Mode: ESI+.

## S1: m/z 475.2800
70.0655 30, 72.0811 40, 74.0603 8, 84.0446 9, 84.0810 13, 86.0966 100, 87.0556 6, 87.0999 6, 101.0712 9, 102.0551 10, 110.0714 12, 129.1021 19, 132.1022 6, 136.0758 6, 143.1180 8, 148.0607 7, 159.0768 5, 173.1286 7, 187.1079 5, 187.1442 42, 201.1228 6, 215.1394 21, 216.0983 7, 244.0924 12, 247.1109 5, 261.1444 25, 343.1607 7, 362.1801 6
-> C21H39N4O8+; most likely C21H38N4O8 as [M+H]+. No structure assigned. (p = 0.86). Retention 114 s.
Assigned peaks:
  m/z 70.0655 C4H8N+
  m/z 72.0811 C4H10N+
  m/z 74.0603 C3H8NO+
  m/z 84.0446 C4H6NO+
  m/z 84.0810 C5H10N+
  m/z 86.0966 C5H12N+
  m/z 87.0556 C3H7N2O+
  m/z 101.0712 C4H9N2O+
  m/z 102.0551 C4H8NO2+
  m/z 110.0714 C5H8N3+
  m/z 129.1021 C6H13N2O+
  m/z 132.1022 C6H14NO2+
  m/z 136.0758 C8H10NO+
  m/z 143.1180 C7H15N2O+
  m/z 148.0607 C5H10NO4+
  m/z 159.0768 C6H11N2O3+
  m/z 173.1286 C8H17N2O2+
  m/z 187.1079 C8H15N2O3+
  m/z 187.1442 C9H19N2O2+
  m/z 201.1228 C9H17N2O3+
  m/z 215.1394 C10H19N2O3+
  m/z 216.0983 C8H14N3O4+
  m/z 244.0924 C9H14N3O5+
  m/z 261.1444 C11H21N2O5+
  m/z 343.1607 C14H23N4O6+
  m/z 362.1801 C16H28NO8+

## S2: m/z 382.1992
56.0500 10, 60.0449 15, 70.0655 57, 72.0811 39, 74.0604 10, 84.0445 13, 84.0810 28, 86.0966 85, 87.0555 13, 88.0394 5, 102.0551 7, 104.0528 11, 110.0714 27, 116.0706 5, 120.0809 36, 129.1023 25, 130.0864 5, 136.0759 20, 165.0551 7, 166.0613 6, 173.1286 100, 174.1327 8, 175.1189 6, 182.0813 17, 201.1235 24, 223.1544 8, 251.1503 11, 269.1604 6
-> C18H28N3O6+; most likely C18H27N3O6 as [M+H]+. No structure assigned. Likely class: Polypeptides. (p = 0.97). Retention 114 s.
Ranked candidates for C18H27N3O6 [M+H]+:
  0.30 Ser-Leu-Tyr, CC(C)CC(NC(=O)C(N)CO)C(=O)NC(Cc1ccc(O)cc1)C(=O)O
  0.12 Ser-Ile-Tyr, CCC(C)C(NC(=O)C(N)CO)C(=O)NC(Cc1ccc(O)cc1)C(=O)O
  0.58 not listed
Assigned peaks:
  m/z 56.0500 C3H6N+
  m/z 60.0449 C2H6NO+
  m/z 70.0655 C4H8N+
  m/z 72.0811 C4H10N+
  m/z 74.0604 C3H8NO+
  m/z 84.0445 C4H6NO+
  m/z 84.0810 C5H10N+
  m/z 86.0966 C5H12N+
  m/z 87.0555 C3H7N2O+
  m/z 88.0394 C3H6NO2+
  m/z 102.0551 C4H8NO2+
  m/z 110.0714 C5H8N3+
  m/z 116.0706 C5H10NO2+
  m/z 120.0809 C8H10N+
  m/z 129.1023 C6H13N2O+
  m/z 130.0864 C6H12NO2+
  m/z 136.0759 C8H10NO+
  m/z 165.0551 C9H9O3+
  m/z 166.0613 C7H8N3O2+
  m/z 173.1286 C8H17N2O2+
  m/z 182.0813 C9H12NO3+
  m/z 201.1235 C9H17N2O3+
  m/z 223.1544 C10H23O5+
  m/z 251.1503 C11H23O6+

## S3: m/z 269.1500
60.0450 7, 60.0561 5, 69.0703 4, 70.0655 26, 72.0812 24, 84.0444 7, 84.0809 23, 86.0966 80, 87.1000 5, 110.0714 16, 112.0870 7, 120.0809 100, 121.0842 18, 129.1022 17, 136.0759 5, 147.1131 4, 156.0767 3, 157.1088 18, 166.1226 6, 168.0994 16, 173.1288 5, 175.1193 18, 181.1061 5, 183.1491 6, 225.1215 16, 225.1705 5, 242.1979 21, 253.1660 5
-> Tentative composition C13H21N2O4+. Another ion of the same compound would help confirm this. (p = 0.80). Retention 115 s.
Assigned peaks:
  m/z 60.0450 C2H6NO+
  m/z 69.0703 C5H9+
  m/z 70.0655 C4H8N+
  m/z 72.0812 C4H10N+
  m/z 84.0444 C4H6NO+
  m/z 84.0809 C5H10N+
  m/z 86.0966 C5H12N+
  m/z 120.0809 C8H10N+
  m/z 129.1022 C6H13N2O+
  m/z 136.0759 C8H10NO+
  m/z 147.1131 C6H15N2O2+
  m/z 166.1226 C10H16NO+
  m/z 173.1288 C8H17N2O2+ (loss of C5H4O2)
  m/z 183.1491 C10H19N2O+ (loss of C3H2O3)

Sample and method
Source: Rattus norvegicus
MS platform: Q Exactive
Material: feces
Study: ONR RatStudy
